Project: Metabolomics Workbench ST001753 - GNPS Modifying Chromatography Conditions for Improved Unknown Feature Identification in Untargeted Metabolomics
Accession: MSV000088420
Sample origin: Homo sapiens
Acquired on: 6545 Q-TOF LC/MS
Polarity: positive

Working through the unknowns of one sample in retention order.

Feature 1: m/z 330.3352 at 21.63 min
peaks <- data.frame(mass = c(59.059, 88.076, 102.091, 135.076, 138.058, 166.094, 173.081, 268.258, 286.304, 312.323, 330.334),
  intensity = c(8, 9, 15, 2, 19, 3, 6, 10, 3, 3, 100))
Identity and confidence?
Best ion formula, uncertain: C20H44NO2+.

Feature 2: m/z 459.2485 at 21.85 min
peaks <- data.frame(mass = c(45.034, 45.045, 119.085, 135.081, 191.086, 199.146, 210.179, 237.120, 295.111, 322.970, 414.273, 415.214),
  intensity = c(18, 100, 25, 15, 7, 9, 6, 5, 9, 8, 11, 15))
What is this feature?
By mass alone: 135.081 C9H11O+, 119.085 C9H11+, 45.034 C2H5O+.

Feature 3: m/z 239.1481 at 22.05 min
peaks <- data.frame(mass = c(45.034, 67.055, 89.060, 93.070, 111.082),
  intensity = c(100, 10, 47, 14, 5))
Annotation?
Tentatively pentaethylene glycol, OCCOCCOCCOCCOCCO (C10H22O6, [M+H]+). Class: Organooxygen compounds. Confidence 0.65.
Assigned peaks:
  93.070 C7H9+
  89.060 C4H9O2+
  45.034 C2H5O+
Possible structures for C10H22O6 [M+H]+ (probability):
  pentaethylene glycol, OCCOCCOCCOCCOCCO: 0.65
  something else: 0.35

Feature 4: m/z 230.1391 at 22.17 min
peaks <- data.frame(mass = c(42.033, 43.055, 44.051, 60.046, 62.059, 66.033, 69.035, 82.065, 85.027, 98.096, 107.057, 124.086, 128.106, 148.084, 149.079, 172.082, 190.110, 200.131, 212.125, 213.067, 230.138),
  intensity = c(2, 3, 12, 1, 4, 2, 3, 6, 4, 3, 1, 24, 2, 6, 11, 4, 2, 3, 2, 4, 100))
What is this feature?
Best ion formula, uncertain: C12H16N5+. The call may need more than this one scan.

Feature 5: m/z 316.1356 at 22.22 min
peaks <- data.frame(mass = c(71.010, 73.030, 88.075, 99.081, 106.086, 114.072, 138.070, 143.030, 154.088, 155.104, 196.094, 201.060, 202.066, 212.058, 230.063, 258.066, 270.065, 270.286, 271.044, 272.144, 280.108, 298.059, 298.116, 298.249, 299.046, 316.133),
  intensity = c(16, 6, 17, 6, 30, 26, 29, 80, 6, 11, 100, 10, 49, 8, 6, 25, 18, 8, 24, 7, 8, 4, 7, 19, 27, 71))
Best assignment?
By mass alone: 106.086 C4H12NO2+, 99.081 C6H11O+, 88.075 C4H10NO+.

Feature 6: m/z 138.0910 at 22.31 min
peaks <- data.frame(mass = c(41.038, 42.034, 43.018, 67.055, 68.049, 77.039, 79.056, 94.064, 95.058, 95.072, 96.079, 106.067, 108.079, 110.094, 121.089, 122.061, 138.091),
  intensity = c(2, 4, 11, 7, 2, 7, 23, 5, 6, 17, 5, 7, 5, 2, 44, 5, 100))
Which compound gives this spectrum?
Best ion formula, uncertain: C8H12NO+. The call may need more than this one scan. Confidence 0.83.
Assigned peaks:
  138.091 C8H12NO+ (precursor)
  122.061 C7H8NO+
  121.089 C8H11N+•
  77.039 C6H5+
  68.049 C4H6N+
  43.018 C2H3O+
  42.034 C2H4N+
  41.038 C3H5+
Possible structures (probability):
  2,4,6-Trimethylpyridine 1-oxide, Cc1cc(C)[n+]([O-])c(C)c1 as [M+H]+: 0.12
  1-hydroxy-3,4,5-trimethylpyridin-1-ium, Cc1c[n+](O)cc(C)c1C as [M]+: 0.06
  1-hydroxy-2,3,4-trimethylpyridin-1-ium, Cc1cc[n+](O)c(C)c1C as [M]+: 0.06
  1-hydroxy-2,3,6-trimethylpyridin-1-ium, Cc1ccc(C)[n+](O)c1C as [M]+: 0.06
  2,4,5-trimethyl-1-oxidopyridin-1-ium, Cc1cc(C)[n+]([O-])cc1C as [M+H]+: 0.03
  something else: 0.67

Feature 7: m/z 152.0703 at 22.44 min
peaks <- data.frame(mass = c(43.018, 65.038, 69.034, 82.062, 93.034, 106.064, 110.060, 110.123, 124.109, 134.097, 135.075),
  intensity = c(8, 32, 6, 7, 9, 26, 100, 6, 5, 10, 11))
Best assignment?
Likely formula C8H9NO2 ([M+H]+, ion C8H10NO2+). Confidence 0.90.
Assigned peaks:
  110.060 C6H8NO+
  93.034 C6H5O+
  69.034 C4H5O+
  65.038 C5H5+
  43.018 C2H3O+
Possible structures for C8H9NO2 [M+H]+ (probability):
  Acetaminophen, CC(=O)Nc1ccc(O)cc1: 0.33
  3-Acetamidophenol, CC(=O)Nc1cccc(O)c1: 0.10
  something else: 0.57

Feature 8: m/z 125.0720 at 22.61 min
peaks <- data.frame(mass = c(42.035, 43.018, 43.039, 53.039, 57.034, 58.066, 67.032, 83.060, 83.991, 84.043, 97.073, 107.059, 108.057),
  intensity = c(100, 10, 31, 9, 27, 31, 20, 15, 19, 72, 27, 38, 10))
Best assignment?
By mass alone: 83.060 C4H7N2+, 57.034 C3H5O+, 53.039 C4H5+, 43.018 C2H3O+.

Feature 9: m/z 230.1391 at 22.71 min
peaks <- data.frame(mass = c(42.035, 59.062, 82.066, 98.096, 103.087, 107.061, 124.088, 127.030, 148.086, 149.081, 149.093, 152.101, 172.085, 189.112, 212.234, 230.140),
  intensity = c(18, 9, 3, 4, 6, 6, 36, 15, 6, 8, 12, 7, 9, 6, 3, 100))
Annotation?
Best ion formula, uncertain: C12H16N5+. The call may need more than this one scan.

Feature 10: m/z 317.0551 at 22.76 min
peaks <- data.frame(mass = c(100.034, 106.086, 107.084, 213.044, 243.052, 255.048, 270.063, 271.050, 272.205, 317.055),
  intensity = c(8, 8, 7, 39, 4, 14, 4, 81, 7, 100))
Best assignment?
Neutral losses: CH2O2 to 271.050. By mass alone: 106.086 C4H12NO2+. Ranked ion formulas (unconfirmed): C10H13N4O6S+ (score 0.11, explains 67%).

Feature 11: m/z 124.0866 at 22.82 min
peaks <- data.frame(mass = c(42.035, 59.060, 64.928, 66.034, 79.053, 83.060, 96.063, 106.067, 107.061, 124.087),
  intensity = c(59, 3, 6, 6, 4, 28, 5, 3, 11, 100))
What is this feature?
Ion formula C6H10N3+; adduct and structure open. This scan alone may not settle the call.

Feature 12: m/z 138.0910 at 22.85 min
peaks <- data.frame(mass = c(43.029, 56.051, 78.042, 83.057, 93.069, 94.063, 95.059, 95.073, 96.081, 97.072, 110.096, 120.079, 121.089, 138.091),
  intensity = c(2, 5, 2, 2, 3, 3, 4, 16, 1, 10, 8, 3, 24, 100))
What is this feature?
Best ion formula, uncertain: C8H12NO+. The call may need more than this one scan. Confidence 0.84.
Assigned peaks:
  138.091 C8H12NO+ (precursor)
  121.089 C8H11N+•
  110.096 C7H12N+
  96.081 C6H10N+

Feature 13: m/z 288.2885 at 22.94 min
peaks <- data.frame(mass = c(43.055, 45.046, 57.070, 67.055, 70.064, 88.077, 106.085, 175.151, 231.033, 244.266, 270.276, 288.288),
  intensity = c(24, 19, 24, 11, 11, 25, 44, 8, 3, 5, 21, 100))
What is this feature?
By mass alone: 67.055 C5H7+, 57.070 C4H9+.

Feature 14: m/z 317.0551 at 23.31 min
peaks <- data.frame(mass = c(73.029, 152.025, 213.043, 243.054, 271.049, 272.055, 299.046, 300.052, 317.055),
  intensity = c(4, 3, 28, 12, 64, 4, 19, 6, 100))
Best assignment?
Neutral losses: H2O to 299.046, CH2O2 to 271.049, C2H2O3 to 243.054. Ranked ion formulas (unconfirmed): C12H15Cl2N4O2+ (score 0.14, explains 77%).

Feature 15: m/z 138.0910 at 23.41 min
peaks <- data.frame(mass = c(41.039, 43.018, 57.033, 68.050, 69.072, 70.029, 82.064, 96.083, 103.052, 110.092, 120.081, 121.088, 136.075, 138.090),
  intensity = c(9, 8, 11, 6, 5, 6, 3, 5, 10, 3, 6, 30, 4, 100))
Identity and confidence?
Best ion formula, uncertain: C8H12NO+. Confidence 0.87.
Assigned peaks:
  138.090 C8H12NO+ (precursor)
  121.088 C8H11N+•
  120.081 C8H10N+
  82.064 C5H8N+
  70.029 C3H4NO+
  68.050 C4H6N+
  57.033 C3H5O+
  43.018 C2H3O+
  41.039 C3H5+
Possible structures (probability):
  1-hydroxy-2,3,6-trimethylpyridin-1-ium, Cc1ccc(C)[n+](O)c1C as [M]+: 0.07
  2,4,6-Trimethylpyridine 1-oxide, Cc1cc(C)[n+]([O-])c(C)c1 as [M+H]+: 0.03
  something else: 0.90

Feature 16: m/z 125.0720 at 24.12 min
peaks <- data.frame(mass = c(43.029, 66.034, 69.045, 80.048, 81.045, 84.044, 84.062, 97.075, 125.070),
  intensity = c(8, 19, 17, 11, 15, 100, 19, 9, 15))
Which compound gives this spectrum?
By mass alone: 84.044 C4H6NO+, 81.045 C4H5N2+, 69.045 C3H5N2+, 66.034 C4H4N+.
